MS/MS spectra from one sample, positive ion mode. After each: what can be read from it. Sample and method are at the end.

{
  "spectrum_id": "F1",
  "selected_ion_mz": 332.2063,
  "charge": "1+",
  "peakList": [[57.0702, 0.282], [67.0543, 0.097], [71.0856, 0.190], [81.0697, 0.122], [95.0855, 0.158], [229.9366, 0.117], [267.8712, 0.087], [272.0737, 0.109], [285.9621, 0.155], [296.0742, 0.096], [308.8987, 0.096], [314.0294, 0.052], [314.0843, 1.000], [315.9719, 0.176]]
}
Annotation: Ion formula probably C16H30NO6+. The call may need more than this one scan. Eluted at 5.8 min.

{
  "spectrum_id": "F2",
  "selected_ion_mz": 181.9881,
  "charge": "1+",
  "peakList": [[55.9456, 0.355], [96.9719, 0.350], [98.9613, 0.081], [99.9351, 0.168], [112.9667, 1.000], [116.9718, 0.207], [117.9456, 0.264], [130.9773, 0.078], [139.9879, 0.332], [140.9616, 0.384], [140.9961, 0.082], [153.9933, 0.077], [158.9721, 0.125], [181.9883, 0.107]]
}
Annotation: Reads as inorganic or metal-containing ion. (p = 0.80). Eluted at 5.8 min.

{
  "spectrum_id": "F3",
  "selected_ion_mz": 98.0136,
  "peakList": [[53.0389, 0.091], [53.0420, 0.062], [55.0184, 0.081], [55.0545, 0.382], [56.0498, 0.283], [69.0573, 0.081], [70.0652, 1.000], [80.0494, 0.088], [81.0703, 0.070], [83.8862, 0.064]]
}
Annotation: Reads as inorganic or metal-containing ion. This scan alone may not settle the call. (p = 0.78). Eluted at 5.8 min.

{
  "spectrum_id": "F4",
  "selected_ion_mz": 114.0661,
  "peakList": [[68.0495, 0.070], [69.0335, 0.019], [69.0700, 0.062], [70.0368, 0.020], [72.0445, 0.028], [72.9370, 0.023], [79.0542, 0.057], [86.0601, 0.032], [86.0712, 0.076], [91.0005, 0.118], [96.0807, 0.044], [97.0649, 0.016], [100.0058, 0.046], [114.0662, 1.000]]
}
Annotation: Ion C4H8N3O+, likely [M+H]+ of C4H7N3O; structure open. Eluted at 5.8 min.

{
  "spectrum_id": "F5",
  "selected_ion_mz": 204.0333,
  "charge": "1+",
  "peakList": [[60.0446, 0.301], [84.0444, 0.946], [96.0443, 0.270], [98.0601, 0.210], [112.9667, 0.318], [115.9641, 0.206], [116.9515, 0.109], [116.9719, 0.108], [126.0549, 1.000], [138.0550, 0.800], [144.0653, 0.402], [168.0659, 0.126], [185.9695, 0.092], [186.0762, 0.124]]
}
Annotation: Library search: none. Formula: undetermined. Fragments with one fitting formula: 144.0653 C6H10NO3+, 138.0550 C7H8NO2+, 126.0549 C6H8NO2+, 98.0601 C5H8NO+, 96.0443 C5H6NO+, 84.0444 C4H6NO+, 60.0446 C2H6NO+. Eluted at 5.8 min.

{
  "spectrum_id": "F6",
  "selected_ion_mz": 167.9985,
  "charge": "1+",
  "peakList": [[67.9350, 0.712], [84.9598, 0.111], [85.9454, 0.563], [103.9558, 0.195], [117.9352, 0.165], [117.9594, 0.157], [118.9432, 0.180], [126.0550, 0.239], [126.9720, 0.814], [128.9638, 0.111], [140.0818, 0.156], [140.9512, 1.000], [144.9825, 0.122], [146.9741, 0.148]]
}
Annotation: Reads as inorganic or metal-containing ion. (p = 0.80). Eluted at 5.8 min.

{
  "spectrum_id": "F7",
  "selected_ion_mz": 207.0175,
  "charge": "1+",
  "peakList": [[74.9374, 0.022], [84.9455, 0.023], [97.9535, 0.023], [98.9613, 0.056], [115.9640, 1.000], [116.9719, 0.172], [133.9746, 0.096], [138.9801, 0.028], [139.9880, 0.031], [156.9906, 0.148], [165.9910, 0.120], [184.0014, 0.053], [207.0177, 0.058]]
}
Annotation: Reads as inorganic or metal-containing ion. (p = 0.80). Eluted at 5.8 min.

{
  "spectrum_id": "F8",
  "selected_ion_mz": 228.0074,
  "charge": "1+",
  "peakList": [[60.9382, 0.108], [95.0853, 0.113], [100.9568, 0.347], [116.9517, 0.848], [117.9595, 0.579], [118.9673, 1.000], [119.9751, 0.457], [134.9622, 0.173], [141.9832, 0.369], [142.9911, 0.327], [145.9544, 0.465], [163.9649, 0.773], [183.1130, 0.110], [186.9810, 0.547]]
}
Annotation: Reads as inorganic or metal-containing ion. (p = 0.80). Eluted at 5.9 min.

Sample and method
Instrument: Q Exactive
Run type: blank
Method: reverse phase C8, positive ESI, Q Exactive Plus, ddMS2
Project: Mice GIMap Large-Intestine Positive
